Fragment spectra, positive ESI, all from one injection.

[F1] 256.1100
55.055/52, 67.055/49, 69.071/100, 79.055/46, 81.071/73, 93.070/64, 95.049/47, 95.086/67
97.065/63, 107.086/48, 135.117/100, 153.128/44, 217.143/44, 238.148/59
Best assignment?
C13H19ClNO2+; most likely C13H18ClNO2 as [M+H]+. No structure assigned. A better scan would help confirm this. It comes off at 3.4 min.
Structure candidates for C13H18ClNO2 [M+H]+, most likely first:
9% hydroxybupropion, CC(NC(C)(C)CO)C(=O)c1cccc(Cl)c1
8% Radafaxine, CC1NC(C)(C)COC1(O)c1cccc(Cl)c1
83% something else
Peak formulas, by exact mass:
55.055 = C4H7+
67.055 = C5H7+ (loss of C8H12ClNO2)
69.071 = C5H9+ (loss of C8H10ClNO2)
79.055 = C6H7+ (loss of C7H12ClNO2)
81.071 = C6H9+ (loss of C7H10ClNO2)
93.070 = C7H9+ (loss of C6H10ClNO2)
95.049 = C6H7O+ (loss of C7H12ClNO)
95.086 = C7H11+ (loss of C6H8ClNO2)
97.065 = C6H9O+ (loss of C7H10ClNO)
107.086 = C8H11+ (loss of C5H8ClNO2)
135.117 = C10H15+ (loss of C3H4ClNO2)
153.128 = C10H17O+ (loss of C3H2ClNO)

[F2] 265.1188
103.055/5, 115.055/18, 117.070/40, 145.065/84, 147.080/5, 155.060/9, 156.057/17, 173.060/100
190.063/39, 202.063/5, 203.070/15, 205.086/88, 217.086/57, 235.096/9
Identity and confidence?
C13H17N2O4+; most likely C13H16N2O4 as [M+H]+. No structure assigned. It comes off at 3.4 min.
Peak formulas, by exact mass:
103.055 = C8H7+ (loss of C5H10N2O4)
115.055 = C9H7+ (loss of C4H10N2O4)
117.070 = C9H9+ (loss of C4H8N2O4)
145.065 = C10H9O+ (loss of C3H8N2O3)
147.080 = C10H11O+ (loss of C3H6N2O3)
155.060 = C10H7N2+ (loss of C3H10O4)
156.057 = C11H8O+•
173.060 = C11H9O2+ (loss of C2H8N2O2)
190.063 = C11H10O3+•
203.070 = C12H11O3+ (loss of CH6N2O)
205.086 = C12H13O3+ (loss of CH4N2O)

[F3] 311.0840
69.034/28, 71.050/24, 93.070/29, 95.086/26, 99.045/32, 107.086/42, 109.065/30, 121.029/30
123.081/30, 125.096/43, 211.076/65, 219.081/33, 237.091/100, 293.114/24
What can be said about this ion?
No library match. Candidate ion formulas, none certain: C18H16O3P+ 0.42; C19H16ClO2+ 0.40. By mass alone: 107.086 C8H11+, 95.086 C7H11+, 93.070 C7H9+, 71.050 C4H7O+, 69.034 C4H5O+. It comes off at 3.4 min.

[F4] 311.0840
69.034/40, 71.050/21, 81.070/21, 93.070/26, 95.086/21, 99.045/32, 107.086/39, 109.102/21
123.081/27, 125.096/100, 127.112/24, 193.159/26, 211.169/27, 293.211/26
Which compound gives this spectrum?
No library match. Candidate ion formulas, none certain: C18H16O3P+ 0.46; C19H16ClO2+ 0.13. By mass alone: 109.102 C8H13+, 107.086 C8H11+, 95.086 C7H11+, 93.070 C7H9+, 81.070 C6H9+, 71.050 C4H7O+, 69.034 C4H5O+. It comes off at 3.3 min.

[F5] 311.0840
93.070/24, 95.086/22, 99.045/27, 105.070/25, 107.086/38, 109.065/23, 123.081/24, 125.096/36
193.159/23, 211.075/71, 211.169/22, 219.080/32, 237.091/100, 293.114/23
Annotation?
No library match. Candidate ion formulas, none certain: C18H16O3P+ 0.57; C19H16ClO2+ 0.39. If right, neutral C18H15O3P, [M+H]+. If C18H16O3P+: assigned ions: 107.086 C8H11+, 105.070 C8H9+, 93.070 C7H9+. It comes off at 3.4 min.

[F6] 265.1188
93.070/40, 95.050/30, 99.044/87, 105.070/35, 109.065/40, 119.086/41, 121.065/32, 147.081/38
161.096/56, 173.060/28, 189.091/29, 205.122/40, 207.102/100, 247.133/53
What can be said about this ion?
[M+H]+ of C13H16N2O4, probably Phenylacetylglutamine, NC(=O)CCC(NC(=O)Cc1ccccc1)C(=O)O. A better scan would help confirm this. It comes off at 3.4 min.
Structure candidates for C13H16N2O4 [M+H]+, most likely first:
75% Phenylacetylglutamine, NC(=O)CCC(NC(=O)Cc1ccccc1)C(=O)O
25% something else
Peak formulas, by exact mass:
93.070 = C7H9+ (*Cc1ccccc1)
95.050 = C6H7O+ (loss of C7H10N2O3)
99.044 = C5H7O2+ (loss of C8H10N2O2)
105.070 = C8H9+ (loss of C5H8N2O4)
109.065 = C7H9O+ (loss of C6H8N2O3)
119.086 = C9H11+ (loss of C4H6N2O4)
121.065 = C8H9O+ (*C(=O)Cc1ccccc1)
147.081 = C10H11O+ (loss of C3H6N2O3)
161.096 = C11H13O+ (loss of C2H4N2O3)
173.060 = C11H9O2+ (loss of C2H8N2O2)
189.091 = C12H13O2+ (loss of CH4N2O2)
207.102 = C12H15O3+ (loss of CH2N2O)

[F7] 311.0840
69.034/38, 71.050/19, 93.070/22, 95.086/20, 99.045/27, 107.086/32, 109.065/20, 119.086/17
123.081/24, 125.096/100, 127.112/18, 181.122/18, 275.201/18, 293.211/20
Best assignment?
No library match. Candidate ion formulas, none certain: C18H16O3P+ 0.59; C19H16ClO2+ 0.15. If right, neutral C18H15O3P, [M+H]+. If C18H16O3P+: fragment formulas: 119.086 C9H11+, 107.086 C8H11+, 93.070 C7H9+. It comes off at 3.3 min.

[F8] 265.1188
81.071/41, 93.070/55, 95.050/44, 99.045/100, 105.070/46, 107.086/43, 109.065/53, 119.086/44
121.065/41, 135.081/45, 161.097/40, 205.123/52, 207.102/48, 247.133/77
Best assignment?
[M+H]+ of C13H16N2O4, probably Phenylacetylglutamine, NC(=O)CCC(NC(=O)Cc1ccccc1)C(=O)O. A better scan would help confirm this. It comes off at 3.3 min.
Structure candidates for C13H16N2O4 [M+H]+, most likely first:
75% Phenylacetylglutamine, NC(=O)CCC(NC(=O)Cc1ccccc1)C(=O)O
25% something else
Peak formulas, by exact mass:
81.071 = C6H9+ (loss of C7H8N2O4)
93.070 = C7H9+ (*Cc1ccccc1)
95.050 = C6H7O+ (loss of C7H10N2O3)
99.045 = C5H7O2+ (loss of C8H10N2O2)
105.070 = C8H9+ (loss of C5H8N2O4)
107.086 = C8H11+ (loss of C5H6N2O4)
109.065 = C7H9O+ (loss of C6H8N2O3)
119.086 = C9H11+ (loss of C4H6N2O4)
121.065 = C8H9O+ (*C(=O)Cc1ccccc1)
135.081 = C9H11O+ (loss of C4H6N2O3)
161.097 = C11H13O+ (loss of C2H4N2O3)
207.102 = C12H15O3+ (loss of CH2N2O)

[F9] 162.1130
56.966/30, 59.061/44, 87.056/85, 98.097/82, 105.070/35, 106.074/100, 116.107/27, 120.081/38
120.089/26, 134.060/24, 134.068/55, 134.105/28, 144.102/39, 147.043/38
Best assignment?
Ion formula C7H16NO3+; adduct and structure open. It comes off at 3.4 min.

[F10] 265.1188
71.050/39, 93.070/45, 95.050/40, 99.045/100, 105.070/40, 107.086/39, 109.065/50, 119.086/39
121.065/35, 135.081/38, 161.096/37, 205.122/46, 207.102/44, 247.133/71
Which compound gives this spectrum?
[M+H]+ of C13H16N2O4, probably Phenylacetylglutamine, NC(=O)CCC(NC(=O)Cc1ccccc1)C(=O)O. Class: Carboxylic acids and derivatives. A better scan would help confirm this. It comes off at 3.3 min.
Structure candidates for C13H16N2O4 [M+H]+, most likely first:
75% Phenylacetylglutamine, NC(=O)CCC(NC(=O)Cc1ccccc1)C(=O)O
25% something else
Peak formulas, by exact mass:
71.050 = C4H7O+ (loss of C9H10N2O3)
93.070 = C7H9+ (*Cc1ccccc1)
95.050 = C6H7O+ (loss of C7H10N2O3)
99.045 = C5H7O2+ (loss of C8H10N2O2)
105.070 = C8H9+ (loss of C5H8N2O4)
107.086 = C8H11+ (loss of C5H6N2O4)
109.065 = C7H9O+ (loss of C6H8N2O3)
119.086 = C9H11+ (loss of C4H6N2O4)
121.065 = C8H9O+ (*C(=O)Cc1ccccc1)
135.081 = C9H11O+ (loss of C4H6N2O3)
161.096 = C11H13O+ (loss of C2H4N2O3)
207.102 = C12H15O3+ (loss of CH2N2O)

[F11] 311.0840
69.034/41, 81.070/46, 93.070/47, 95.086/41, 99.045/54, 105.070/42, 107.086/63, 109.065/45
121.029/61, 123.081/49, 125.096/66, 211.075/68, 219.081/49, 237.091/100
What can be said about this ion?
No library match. Candidate ion formulas, none certain: C18H16O3P+ 0.46; C19H16ClO2+ 0.42. By mass alone: 107.086 C8H11+, 105.070 C8H9+, 95.086 C7H11+, 93.070 C7H9+, 81.070 C6H9+, 69.034 C4H5O+. It comes off at 3.4 min.

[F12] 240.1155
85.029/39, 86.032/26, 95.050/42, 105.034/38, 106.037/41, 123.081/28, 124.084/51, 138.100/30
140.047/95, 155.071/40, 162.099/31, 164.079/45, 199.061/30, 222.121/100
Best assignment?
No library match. No confident formula. It comes off at 3.3 min.

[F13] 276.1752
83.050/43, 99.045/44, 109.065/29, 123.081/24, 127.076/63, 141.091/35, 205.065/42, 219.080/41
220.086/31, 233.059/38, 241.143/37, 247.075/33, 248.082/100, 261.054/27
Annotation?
Ion formula probably C20H22N+. The call may need more than this one scan. Much of the strong signal is not assigned to this ion. It comes off at 3.4 min.

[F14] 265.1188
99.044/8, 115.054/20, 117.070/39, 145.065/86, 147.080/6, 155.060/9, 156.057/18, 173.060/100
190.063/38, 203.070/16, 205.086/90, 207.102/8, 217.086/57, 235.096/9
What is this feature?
C13H17N2O4+; most likely C13H16N2O4 as [M+H]+. No structure assigned. It comes off at 3.4 min.
Peak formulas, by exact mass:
99.044 = C5H7O2+ (loss of C8H10N2O2)
115.054 = C9H7+ (loss of C4H10N2O4)
117.070 = C9H9+ (loss of C4H8N2O4)
145.065 = C10H9O+ (loss of C3H8N2O3)
147.080 = C10H11O+ (loss of C3H6N2O3)
155.060 = C10H7N2+ (loss of C3H10O4)
156.057 = C11H8O+•
173.060 = C11H9O2+ (loss of C2H8N2O2)
190.063 = C11H10O3+•
203.070 = C12H11O3+ (loss of CH6N2O)
205.086 = C12H13O3+ (loss of CH4N2O)
207.102 = C12H15O3+ (loss of CH2N2O)

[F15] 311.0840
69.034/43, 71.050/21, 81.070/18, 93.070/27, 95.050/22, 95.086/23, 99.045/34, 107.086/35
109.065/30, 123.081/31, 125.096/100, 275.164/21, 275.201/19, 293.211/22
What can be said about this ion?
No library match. Candidate ion formulas, none certain: C19H16ClO2+ 0.40; C18H16O3P+ 0.39. By mass alone: 107.086 C8H11+, 95.086 C7H11+, 93.070 C7H9+, 81.070 C6H9+, 71.050 C4H7O+, 69.034 C4H5O+. It comes off at 3.3 min.

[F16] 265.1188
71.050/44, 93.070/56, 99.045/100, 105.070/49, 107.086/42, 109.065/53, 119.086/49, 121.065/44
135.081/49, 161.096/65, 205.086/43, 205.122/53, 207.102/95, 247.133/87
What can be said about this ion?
[M+H]+ of C13H16N2O4, probably Phenylacetylglutamine, NC(=O)CCC(NC(=O)Cc1ccccc1)C(=O)O. A better scan would help confirm this. It comes off at 3.4 min.
Structure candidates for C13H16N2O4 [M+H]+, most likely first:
75% Phenylacetylglutamine, NC(=O)CCC(NC(=O)Cc1ccccc1)C(=O)O
25% something else
Peak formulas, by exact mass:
71.050 = C4H7O+ (loss of C9H10N2O3)
93.070 = C7H9+ (*Cc1ccccc1)
99.045 = C5H7O2+ (loss of C8H10N2O2)
105.070 = C8H9+ (loss of C5H8N2O4)
107.086 = C8H11+ (loss of C5H6N2O4)
109.065 = C7H9O+ (loss of C6H8N2O3)
119.086 = C9H11+ (loss of C4H6N2O4)
121.065 = C8H9O+ (*C(=O)Cc1ccccc1)
135.081 = C9H11O+ (loss of C4H6N2O3)
161.096 = C11H13O+ (loss of C2H4N2O3)
205.086 = C12H13O3+ (loss of CH4N2O)
207.102 = C12H15O3+ (loss of CH2N2O)

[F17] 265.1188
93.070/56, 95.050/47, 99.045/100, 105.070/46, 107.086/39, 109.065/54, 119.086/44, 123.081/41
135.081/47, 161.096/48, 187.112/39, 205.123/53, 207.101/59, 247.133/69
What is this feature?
[M+H]+ of C13H16N2O4, probably Phenylacetylglutamine, NC(=O)CCC(NC(=O)Cc1ccccc1)C(=O)O. Class: Carboxylic acids and derivatives. A better scan would help confirm this. It comes off at 3.3 min.
Structure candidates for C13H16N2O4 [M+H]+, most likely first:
75% Phenylacetylglutamine, NC(=O)CCC(NC(=O)Cc1ccccc1)C(=O)O
25% something else
Peak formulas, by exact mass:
93.070 = C7H9+ (*Cc1ccccc1)
95.050 = C6H7O+ (loss of C7H10N2O3)
99.045 = C5H7O2+ (loss of C8H10N2O2)
105.070 = C8H9+ (loss of C5H8N2O4)
107.086 = C8H11+ (loss of C5H6N2O4)
109.065 = C7H9O+ (loss of C6H8N2O3)
119.086 = C9H11+ (loss of C4H6N2O4)
135.081 = C9H11O+ (loss of C4H6N2O3)
161.096 = C11H13O+ (loss of C2H4N2O3)
207.101 = C12H15O3+ (loss of CH2N2O)

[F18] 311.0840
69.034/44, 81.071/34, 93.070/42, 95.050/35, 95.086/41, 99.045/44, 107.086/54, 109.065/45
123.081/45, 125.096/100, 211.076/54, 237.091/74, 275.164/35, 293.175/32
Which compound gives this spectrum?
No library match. Candidate ion formulas, none certain: C18H16O3P+ 0.41; C19H16ClO2+ 0.39. By mass alone: 107.086 C8H11+, 95.086 C7H11+, 93.070 C7H9+, 81.071 C6H9+, 69.034 C4H5O+. It comes off at 3.4 min.

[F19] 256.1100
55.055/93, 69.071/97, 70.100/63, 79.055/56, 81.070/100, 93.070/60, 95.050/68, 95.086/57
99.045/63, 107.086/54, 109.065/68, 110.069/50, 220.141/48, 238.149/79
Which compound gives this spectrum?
Ion formula probably C13H19ClNO2+. A better scan would help confirm this. It comes off at 3.4 min.
Peak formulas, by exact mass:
55.055 = C4H7+
69.071 = C5H9+ (loss of C8H10ClNO2)
79.055 = C6H7+ (loss of C7H12ClNO2)
81.070 = C6H9+ (loss of C7H10ClNO2)
93.070 = C7H9+ (loss of C6H10ClNO2)
95.050 = C6H7O+ (loss of C7H12ClNO)
95.086 = C7H11+ (loss of C6H8ClNO2)
99.045 = C5H7O2+ (loss of C8H12ClN)
107.086 = C8H11+ (loss of C5H8ClNO2)
109.065 = C7H9O+ (loss of C6H10ClNO)

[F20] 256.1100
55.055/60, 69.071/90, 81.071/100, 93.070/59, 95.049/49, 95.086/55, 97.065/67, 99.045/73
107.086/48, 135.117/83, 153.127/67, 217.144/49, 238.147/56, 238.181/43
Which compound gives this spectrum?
Ion formula probably C13H19ClNO2+. A better scan would help confirm this. It comes off at 3.4 min.
Structure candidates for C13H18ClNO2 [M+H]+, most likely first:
9% hydroxybupropion, CC(NC(C)(C)CO)C(=O)c1cccc(Cl)c1
8% Radafaxine, CC1NC(C)(C)COC1(O)c1cccc(Cl)c1
83% something else
Peak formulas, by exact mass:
55.055 = C4H7+
69.071 = C5H9+ (loss of C8H10ClNO2)
81.071 = C6H9+ (loss of C7H10ClNO2)
93.070 = C7H9+ (loss of C6H10ClNO2)
95.049 = C6H7O+ (loss of C7H12ClNO)
95.086 = C7H11+ (loss of C6H8ClNO2)
97.065 = C6H9O+ (loss of C7H10ClNO)
99.045 = C5H7O2+ (loss of C8H12ClN)
107.086 = C8H11+ (loss of C5H8ClNO2)
135.117 = C10H15+ (loss of C3H4ClNO2)
153.127 = C10H17O+ (loss of C3H2ClNO)

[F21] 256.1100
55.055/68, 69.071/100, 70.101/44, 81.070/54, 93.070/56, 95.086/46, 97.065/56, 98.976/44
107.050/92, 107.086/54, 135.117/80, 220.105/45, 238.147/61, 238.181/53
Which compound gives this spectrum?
C13H19ClNO2+; most likely C13H18ClNO2 as [M+H]+. No structure assigned. A better scan would help confirm this. It comes off at 3.4 min.
Structure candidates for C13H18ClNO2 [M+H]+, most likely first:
10% hydroxybupropion, CC(NC(C)(C)CO)C(=O)c1cccc(Cl)c1
9% Radafaxine, CC1NC(C)(C)COC1(O)c1cccc(Cl)c1
81% something else
Peak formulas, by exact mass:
55.055 = C4H7+
69.071 = C5H9+ (loss of C8H10ClNO2)
81.070 = C6H9+ (loss of C7H10ClNO2)
93.070 = C7H9+ (loss of C6H10ClNO2)
95.086 = C7H11+ (loss of C6H8ClNO2)
97.065 = C6H9O+ (loss of C7H10ClNO)
107.050 = C7H7O+ (loss of C6H12ClNO)
107.086 = C8H11+ (loss of C5H8ClNO2)
135.117 = C10H15+ (loss of C3H4ClNO2)

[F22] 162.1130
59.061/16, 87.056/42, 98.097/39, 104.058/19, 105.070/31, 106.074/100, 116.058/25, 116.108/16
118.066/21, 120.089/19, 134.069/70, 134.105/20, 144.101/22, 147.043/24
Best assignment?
Ion formula C7H16NO3+; adduct and structure open. A better scan would help confirm this. Much of the strong signal is not assigned to this ion. It comes off at 3.3 min.

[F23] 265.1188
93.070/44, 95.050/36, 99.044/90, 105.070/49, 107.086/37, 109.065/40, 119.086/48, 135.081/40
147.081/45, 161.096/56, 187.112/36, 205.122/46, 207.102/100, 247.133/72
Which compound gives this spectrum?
[M+H]+ of C13H16N2O4, probably Phenylacetylglutamine, NC(=O)CCC(NC(=O)Cc1ccccc1)C(=O)O. Class: Carboxylic acids and derivatives. A better scan would help confirm this. It comes off at 3.4 min.
Structure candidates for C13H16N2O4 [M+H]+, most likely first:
74% Phenylacetylglutamine, NC(=O)CCC(NC(=O)Cc1ccccc1)C(=O)O
3% 2-amino-5-oxo-5-[(2-phenylacetyl)amino]pentanoic acid, NC(CCC(=O)NC(=O)Cc1ccccc1)C(=O)O
23% something else
Peak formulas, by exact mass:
93.070 = C7H9+ (*Cc1ccccc1)
95.050 = C6H7O+ (loss of C7H10N2O3)
99.044 = C5H7O2+ (loss of C8H10N2O2)
105.070 = C8H9+ (loss of C5H8N2O4)
107.086 = C8H11+ (loss of C5H6N2O4)
109.065 = C7H9O+ (loss of C6H8N2O3)
119.086 = C9H11+ (loss of C4H6N2O4)
135.081 = C9H11O+ (loss of C4H6N2O3)
147.081 = C10H11O+ (loss of C3H6N2O3)
161.096 = C11H13O+ (loss of C2H4N2O3)
207.102 = C12H15O3+ (loss of CH2N2O)

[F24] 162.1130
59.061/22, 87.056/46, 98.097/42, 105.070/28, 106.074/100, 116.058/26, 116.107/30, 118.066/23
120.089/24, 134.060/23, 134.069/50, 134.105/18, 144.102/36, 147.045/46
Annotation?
Ion formula C7H16NO3+; adduct and structure open. Much of the strong signal is not assigned to this ion. It comes off at 3.3 min.

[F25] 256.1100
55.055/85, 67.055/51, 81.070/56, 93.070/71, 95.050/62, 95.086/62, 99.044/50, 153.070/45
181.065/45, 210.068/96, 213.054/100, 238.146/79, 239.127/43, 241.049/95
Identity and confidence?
C13H19ClNO2+; most likely C13H18ClNO2 as [M+H]+. No structure assigned. A better scan would help confirm this. It comes off at 3.4 min.
Structure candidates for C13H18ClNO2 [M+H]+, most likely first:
10% hydroxybupropion, CC(NC(C)(C)CO)C(=O)c1cccc(Cl)c1
9% Radafaxine, CC1NC(C)(C)COC1(O)c1cccc(Cl)c1
81% something else
Peak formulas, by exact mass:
55.055 = C4H7+
67.055 = C5H7+ (loss of C8H12ClNO2)
81.070 = C6H9+ (loss of C7H10ClNO2)
93.070 = C7H9+ (loss of C6H10ClNO2)
95.050 = C6H7O+ (loss of C7H12ClNO)
95.086 = C7H11+ (loss of C6H8ClNO2)
99.044 = C5H7O2+ (loss of C8H12ClN)
181.065 = C10H12ClN+•
210.068 = C11H13ClNO+ (loss of C2H6O)
213.054 = C10H12ClNO2+•

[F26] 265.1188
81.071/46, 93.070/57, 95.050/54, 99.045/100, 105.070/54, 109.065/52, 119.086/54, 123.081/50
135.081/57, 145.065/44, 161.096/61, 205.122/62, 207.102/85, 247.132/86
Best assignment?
[M+H]+ of C13H16N2O4, probably Phenylacetylglutamine, NC(=O)CCC(NC(=O)Cc1ccccc1)C(=O)O. Class: Carboxylic acids and derivatives. A better scan would help confirm this. It comes off at 3.3 min.
Structure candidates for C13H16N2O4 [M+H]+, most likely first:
75% Phenylacetylglutamine, NC(=O)CCC(NC(=O)Cc1ccccc1)C(=O)O
25% something else
Peak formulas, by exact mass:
81.071 = C6H9+ (loss of C7H8N2O4)
93.070 = C7H9+ (*Cc1ccccc1)
95.050 = C6H7O+ (loss of C7H10N2O3)
99.045 = C5H7O2+ (loss of C8H10N2O2)
105.070 = C8H9+ (loss of C5H8N2O4)
109.065 = C7H9O+ (loss of C6H8N2O3)
119.086 = C9H11+ (loss of C4H6N2O4)
135.081 = C9H11O+ (loss of C4H6N2O3)
145.065 = C10H9O+ (loss of C3H8N2O3)
161.096 = C11H13O+ (loss of C2H4N2O3)
207.102 = C12H15O3+ (loss of CH2N2O)

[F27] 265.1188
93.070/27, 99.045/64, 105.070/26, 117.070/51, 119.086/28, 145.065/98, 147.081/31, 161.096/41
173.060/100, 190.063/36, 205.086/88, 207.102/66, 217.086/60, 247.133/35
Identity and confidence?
Ion formula probably C13H17N2O4+. It comes off at 3.4 min.
Peak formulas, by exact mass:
93.070 = C7H9+ (loss of C6H8N2O4)
99.045 = C5H7O2+ (loss of C8H10N2O2)
105.070 = C8H9+ (loss of C5H8N2O4)
117.070 = C9H9+ (loss of C4H8N2O4)
119.086 = C9H11+ (loss of C4H6N2O4)
145.065 = C10H9O+ (loss of C3H8N2O3)
147.081 = C10H11O+ (loss of C3H6N2O3)
161.096 = C11H13O+ (loss of C2H4N2O3)
173.060 = C11H9O2+ (loss of C2H8N2O2)
190.063 = C11H10O3+•
205.086 = C12H13O3+ (loss of CH4N2O)
207.102 = C12H15O3+ (loss of CH2N2O)

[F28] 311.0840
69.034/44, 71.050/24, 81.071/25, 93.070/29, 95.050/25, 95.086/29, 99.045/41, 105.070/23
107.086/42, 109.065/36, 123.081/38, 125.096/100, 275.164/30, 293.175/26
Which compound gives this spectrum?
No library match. Candidate ion formulas, none certain: C19H16ClO2+ 0.37; C18H16O3P+ 0.33. By mass alone: 107.086 C8H11+, 105.070 C8H9+, 95.086 C7H11+, 93.070 C7H9+, 81.071 C6H9+, 71.050 C4H7O+, 69.034 C4H5O+. It comes off at 3.4 min.

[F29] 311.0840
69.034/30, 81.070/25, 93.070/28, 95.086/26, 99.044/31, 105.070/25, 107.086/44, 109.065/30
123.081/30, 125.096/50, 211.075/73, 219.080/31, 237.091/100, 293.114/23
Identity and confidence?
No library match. Candidate ion formulas, none certain: C18H16O3P+ 0.41; C19H16ClO2+ 0.38. By mass alone: 107.086 C8H11+, 105.070 C8H9+, 95.086 C7H11+, 93.070 C7H9+, 81.070 C6H9+, 69.034 C4H5O+. It comes off at 3.4 min.

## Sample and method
Source given for the study: chemicals
Mass spectrometer: Q Exactive Plus
Study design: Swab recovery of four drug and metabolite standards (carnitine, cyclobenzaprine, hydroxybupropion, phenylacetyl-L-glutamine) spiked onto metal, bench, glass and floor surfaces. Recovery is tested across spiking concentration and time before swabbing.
Dose: 10 uM
Material: carnitine
Time: 10080 min
Setting: Bench surface
Project: Swabbing Project Massive Documents data
Accession: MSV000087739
